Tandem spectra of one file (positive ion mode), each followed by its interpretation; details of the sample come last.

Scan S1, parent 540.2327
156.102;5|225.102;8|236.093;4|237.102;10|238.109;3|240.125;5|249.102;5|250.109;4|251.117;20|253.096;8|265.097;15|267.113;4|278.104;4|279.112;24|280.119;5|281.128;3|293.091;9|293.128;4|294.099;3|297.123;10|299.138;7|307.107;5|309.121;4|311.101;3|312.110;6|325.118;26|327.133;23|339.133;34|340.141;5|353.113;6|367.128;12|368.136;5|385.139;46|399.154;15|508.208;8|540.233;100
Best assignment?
Neutral losses: CH4O to 508.208. Formula candidates: C24H40NNaO9P+ (score 0.55, explains 100%). Top candidate: [M+Na]+ of C24H40NO9P. If C24H40NNaO9P+: assigned ions: 508.208 C23H36NNaO8P+, 399.154 C17H29NaO7P+, 385.139 C16H27NaO7P+, 367.128 C16H25NaO6P+, 353.113 C15H23NaO6P+, 339.133 C15H25NaO5P+, 327.133 C14H25NaO5P+, 325.118 C14H23NaO5P+, 311.101 C13H21NaO5P+, 307.107 C14H21NaO4P+, 299.138 C13H25NaO4P+, 297.123 C13H23NaO4P+, 293.128 C14H23NaO3P+, 293.091 C13H19NaO4P+, 281.128 C13H23NaO3P+, 280.119 C14H18NO5+, 279.112 C13H21NaO3P+, 267.113 C12H21NaO3P+, 265.097 C12H19NaO3P+, 253.096 C11H19NaO3P+, 156.102 C8H14NO2+. Collision energy 27.5.

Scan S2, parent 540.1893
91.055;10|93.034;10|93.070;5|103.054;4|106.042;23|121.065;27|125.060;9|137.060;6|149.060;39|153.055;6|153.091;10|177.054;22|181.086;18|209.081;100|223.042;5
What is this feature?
By mass alone: 153.055 C8H9O3+, 125.060 C7H9O2+, 121.065 C8H9O+, 93.070 C7H9+, 93.034 C6H5O+, 91.055 C7H7+. Formula candidates: C21H34NO15+ (score 0.41, explains 100%). Collision energy 27.5.

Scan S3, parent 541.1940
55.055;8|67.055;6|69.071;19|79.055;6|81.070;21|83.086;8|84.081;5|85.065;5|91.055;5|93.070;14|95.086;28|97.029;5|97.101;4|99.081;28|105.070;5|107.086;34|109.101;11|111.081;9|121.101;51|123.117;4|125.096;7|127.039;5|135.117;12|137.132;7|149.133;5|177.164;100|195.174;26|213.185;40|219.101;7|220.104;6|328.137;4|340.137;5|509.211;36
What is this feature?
By mass alone: 149.133 C11H17+, 137.132 C10H17+, 135.117 C10H15+, 125.096 C8H13O+, 121.101 C9H13+, 111.081 C7H11O+, 109.101 C8H13+, 107.086 C8H11+, 105.070 C8H9+, 99.081 C6H11O+, 97.029 C5H5O2+, 95.086 C7H11+, 93.070 C7H9+, 83.086 C6H11+, 81.070 C6H9+, 79.055 C6H7+, 69.071 C5H9+, 67.055 C5H7+. Formula candidates: C29H30N2NaO7+ (score 0.10, explains 87%). Collision energy 27.5.

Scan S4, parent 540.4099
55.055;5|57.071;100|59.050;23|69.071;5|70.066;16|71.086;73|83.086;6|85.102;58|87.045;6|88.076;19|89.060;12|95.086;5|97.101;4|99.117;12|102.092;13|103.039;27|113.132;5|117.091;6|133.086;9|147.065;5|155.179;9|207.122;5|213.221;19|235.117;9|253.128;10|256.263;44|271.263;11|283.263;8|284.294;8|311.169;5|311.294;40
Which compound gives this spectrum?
Tentative composition C27H58NO9+. Collision energy 27.5.
Peaks: 55.055: C4H7+ | 57.071: C4H9+ | 59.050: C3H7O+ | 69.071: C5H9+ | 71.086: C5H11+ | 83.086: C6H11+ | 85.102: C6H13+ | 87.045: C4H7O2+ | 89.060: C4H9O2+ | 95.086: C7H11+ | 97.101: C7H13+ | 99.117: C7H15+ | 103.039: C4H7O3+ | 113.132: C8H17+ | 117.091: C6H13O2+ | 133.086: C6H13O3+ | 147.065: C6H11O4+ | 155.179: C11H23+ | 207.122: C9H19O5+ | 213.221: C14H29O+ | 235.117: C10H19O6+ | 253.128: C10H21O7+ | 256.263: C16H34NO+ | 271.263: C17H35O2+ | 283.263: C18H35O2+ | 311.169: C13H27O8+

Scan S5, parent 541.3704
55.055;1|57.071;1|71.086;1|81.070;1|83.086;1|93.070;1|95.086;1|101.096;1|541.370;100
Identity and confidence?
Tentative composition C34H53O3S+. Collision energy 27.5.
Peaks: 55.055: C4H7+ | 57.071: C4H9+ | 71.086: C5H11+ | 81.070: C6H9+ | 83.086: C6H11+ | 93.070: C7H9+ | 95.086: C7H11+ | 101.096: C6H13O+ | 541.370: precursor
Possible structures for C34H52O3S [M+H]+ (probability): 42% Cholesteryl p-toluenesulfonate, Cc1ccc(S(=O)(=O)OC2CCC3(C)C(=CCC4C3CCC3(C)C(C(C)CCCC(C)C)CCC43)C2)cc1 | 58% something else

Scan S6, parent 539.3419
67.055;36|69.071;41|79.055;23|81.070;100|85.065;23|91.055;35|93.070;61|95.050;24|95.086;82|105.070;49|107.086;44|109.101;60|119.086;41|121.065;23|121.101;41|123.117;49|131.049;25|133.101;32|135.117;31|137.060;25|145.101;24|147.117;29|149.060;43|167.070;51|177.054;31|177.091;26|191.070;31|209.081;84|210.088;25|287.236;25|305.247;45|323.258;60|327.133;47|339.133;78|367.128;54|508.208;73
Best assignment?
By mass alone: 147.117 C11H15+, 145.101 C11H13+, 135.117 C10H15+, 133.101 C10H13+, 123.117 C9H15+, 121.101 C9H13+, 121.065 C8H9O+, 119.086 C9H11+, 109.101 C8H13+, 107.086 C8H11+, 105.070 C8H9+, 95.086 C7H11+, 95.050 C6H7O+, 93.070 C7H9+, 91.055 C7H7+, 85.065 C5H9O+, 81.070 C6H9+, 79.055 C6H7+, 69.071 C5H9+, 67.055 C5H7+. Commonly read as 91.055 (benzyl or tropylium), though other structures fit. Collision energy 27.5.

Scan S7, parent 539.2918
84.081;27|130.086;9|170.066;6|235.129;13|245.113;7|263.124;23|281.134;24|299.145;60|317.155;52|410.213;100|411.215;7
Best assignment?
By mass alone: 130.086 C6H12NO2+, 84.081 C5H10N+. Commonly read as 84.081 (lysine or pipecolate immonium), though other structures fit. Formula candidates: C22H43N4O11+ (score 0.18, explains 90%). Collision energy 27.5.

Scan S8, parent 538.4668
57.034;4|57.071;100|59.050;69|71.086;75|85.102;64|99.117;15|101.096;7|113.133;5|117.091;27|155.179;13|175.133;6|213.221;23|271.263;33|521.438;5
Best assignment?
[M+NH4]+ of C29H60O7; a weak lead is CCCCCCCCCCCCCOCC(C)OCC(C)OCC(C)OCC(C)OCCOCCO or something close to it. Collision energy 27.5.
Peaks: 57.034: C3H5O+ | 57.071: C4H9+ | 59.050: C3H7O+ | 71.086: C5H11+ | 85.102: C6H13+ | 99.117: C7H15+ | 101.096: C6H13O+ | 113.133: C8H17+ | 117.091: C6H13O2+ | 155.179: C11H23+ | 175.133: C9H19O3+ | 213.221: C14H29O+ | 271.263: C17H35O2+

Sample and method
Organism listed for the study: Pithecellobium dulce
Instrument: Q Exactive
Data set: Reference metabolome of Pithecellobium dulce, several tissues, redundant spectra removed
